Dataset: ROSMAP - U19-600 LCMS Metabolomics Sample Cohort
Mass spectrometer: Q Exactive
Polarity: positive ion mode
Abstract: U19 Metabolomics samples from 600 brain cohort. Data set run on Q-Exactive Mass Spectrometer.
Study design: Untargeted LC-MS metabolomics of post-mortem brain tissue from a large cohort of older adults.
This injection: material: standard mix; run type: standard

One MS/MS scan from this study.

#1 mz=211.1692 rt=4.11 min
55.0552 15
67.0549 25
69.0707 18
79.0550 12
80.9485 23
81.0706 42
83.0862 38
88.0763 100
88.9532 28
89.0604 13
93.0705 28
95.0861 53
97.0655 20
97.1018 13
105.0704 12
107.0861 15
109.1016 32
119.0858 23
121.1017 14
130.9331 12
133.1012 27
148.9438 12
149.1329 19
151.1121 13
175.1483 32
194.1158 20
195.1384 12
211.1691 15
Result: Ion C13H23O2+, likely [M+H]+ of C13H22O2; structure open.
Peak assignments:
  55.0552: C4H7+ (C9H16O2 lost)
  67.0549: C5H7+ (C8H16O2 lost)
  69.0707: C5H9+ (C8H14O2 lost)
  79.0550: C6H7+ (C7H16O2 lost)
  81.0706: C6H9+ (C7H14O2 lost)
  83.0862: C6H11+ (C7H12O2 lost)
  93.0705: C7H9+ (C6H14O2 lost)
  95.0861: C7H11+ (C6H12O2 lost)
  97.0655: C6H9O+ (C7H14O lost)
  97.1018: C7H13+ (C6H10O2 lost)
  105.0704: C8H9+ (C5H14O2 lost)
  107.0861: C8H11+ (C5H12O2 lost)
  109.1016: C8H13+ (C5H10O2 lost)
  121.1017: C9H13+ (C4H10O2 lost)
  133.1012: C10H13+ (C3H10O2 lost)
  149.1329: C11H17+ (C2H6O2 lost)
  151.1121: C10H15O+ (C3H8O lost)
  175.1483: C13H19+ (2 H2O lost)
  195.1384: C12H19O2+ (CH4 lost)
  211.1691: C13H23O2+ precursor
